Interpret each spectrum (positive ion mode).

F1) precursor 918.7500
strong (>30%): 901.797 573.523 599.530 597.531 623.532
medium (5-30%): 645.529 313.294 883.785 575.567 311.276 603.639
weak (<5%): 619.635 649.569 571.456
Best ion formula, uncertain: C59H100NO6+. Retention time: 4086 s.

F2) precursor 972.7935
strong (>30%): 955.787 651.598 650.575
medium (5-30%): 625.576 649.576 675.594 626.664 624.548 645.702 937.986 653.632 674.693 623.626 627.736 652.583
Best ion formula, uncertain: C63H106NO6+. This scan alone may not settle the call. Retention time: 4064 s.

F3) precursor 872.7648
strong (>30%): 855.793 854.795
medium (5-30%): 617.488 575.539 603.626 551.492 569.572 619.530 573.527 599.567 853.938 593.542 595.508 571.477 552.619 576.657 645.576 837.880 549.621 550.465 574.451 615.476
Best ion formula, uncertain: C55H102NO6+. Retention time: 4076 s.

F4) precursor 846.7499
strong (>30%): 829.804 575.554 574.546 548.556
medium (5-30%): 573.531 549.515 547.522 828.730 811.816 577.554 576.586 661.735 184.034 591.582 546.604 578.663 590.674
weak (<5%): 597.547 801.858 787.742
Best ion formula, uncertain: C53H100NO6+. Retention time: 4068 s.

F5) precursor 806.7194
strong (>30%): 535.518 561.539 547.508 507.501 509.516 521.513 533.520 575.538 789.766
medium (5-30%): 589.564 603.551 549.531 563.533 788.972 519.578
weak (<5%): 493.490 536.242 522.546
Best ion formula, uncertain: C50H96NO6+. Retention time: 4097 s.

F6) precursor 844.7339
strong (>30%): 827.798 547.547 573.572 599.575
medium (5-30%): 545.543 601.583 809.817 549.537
Ion formula C53H98NO6+; adduct and structure open. This scan alone may not settle the call. Retention time: 4085 s.

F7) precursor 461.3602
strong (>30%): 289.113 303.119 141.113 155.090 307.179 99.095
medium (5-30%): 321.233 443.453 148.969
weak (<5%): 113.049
Ion formula C29H49O4+; adduct and structure open. This scan alone may not settle the call. Much of the strong signal is not assigned to this ion. Retention time: 4073 s.

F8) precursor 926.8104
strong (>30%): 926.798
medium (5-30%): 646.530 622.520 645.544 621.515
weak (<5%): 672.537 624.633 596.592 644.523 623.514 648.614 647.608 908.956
Best ion formula, uncertain: C59H108NO6+. This scan alone may not settle the call. Retention time: 4084 s.

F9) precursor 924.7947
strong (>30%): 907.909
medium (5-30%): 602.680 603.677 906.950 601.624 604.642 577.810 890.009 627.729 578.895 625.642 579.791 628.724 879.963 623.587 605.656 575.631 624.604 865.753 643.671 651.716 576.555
Best ion formula, uncertain: C59H106NO6+. Retention time: 4099 s.

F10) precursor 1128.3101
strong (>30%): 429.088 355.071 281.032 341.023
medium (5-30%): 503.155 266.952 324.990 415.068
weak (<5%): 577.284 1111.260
Reads as siloxane background ion. This scan alone may not settle the call. Retention time: 4092 s.

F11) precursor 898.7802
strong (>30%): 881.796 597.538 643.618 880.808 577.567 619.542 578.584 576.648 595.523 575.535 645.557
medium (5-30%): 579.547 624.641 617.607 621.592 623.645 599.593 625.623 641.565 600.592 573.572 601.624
Best ion formula, uncertain: C57H104NO6+. Retention time: 4086 s.

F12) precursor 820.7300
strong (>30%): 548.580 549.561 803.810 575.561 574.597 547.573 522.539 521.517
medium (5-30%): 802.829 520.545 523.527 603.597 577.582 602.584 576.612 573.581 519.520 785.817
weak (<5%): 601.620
Best ion formula, uncertain: C51H98NO6+. This scan alone may not settle the call. Retention time: 4067 s.

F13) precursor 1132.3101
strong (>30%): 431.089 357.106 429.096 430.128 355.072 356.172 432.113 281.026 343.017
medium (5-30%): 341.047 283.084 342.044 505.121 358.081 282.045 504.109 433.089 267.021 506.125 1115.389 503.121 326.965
Reads as siloxane background ion. This scan alone may not settle the call. Retention time: 4092 s.

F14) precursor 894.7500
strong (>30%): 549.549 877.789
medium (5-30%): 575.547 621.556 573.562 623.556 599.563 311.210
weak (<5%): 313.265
Best ion formula, uncertain: C57H100NO6+. Retention time: 4099 s.

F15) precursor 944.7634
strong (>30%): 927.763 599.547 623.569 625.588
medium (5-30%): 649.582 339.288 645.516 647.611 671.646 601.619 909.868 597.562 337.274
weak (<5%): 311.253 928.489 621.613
Best ion formula, uncertain: C61H102NO6+. Likely class: Glycerolipids. Retention time: 4079 s.
Annotated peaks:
- 339.288 = C21H39O3+
- 621.613 = C41H81O3+
- 625.588 = C43H77O2+
- 647.611 = C46H79O+
- 671.646 = C49H83+
- 927.763 = C61H101NO5+•

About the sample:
Species: Mus musculus
MS platform: LTQ Orbitrap Velos
Run details: time: 4 days; material: lung; method: lipidomics LC-MS/MS positive mode, LTQ Orbitrap Velos
Dataset: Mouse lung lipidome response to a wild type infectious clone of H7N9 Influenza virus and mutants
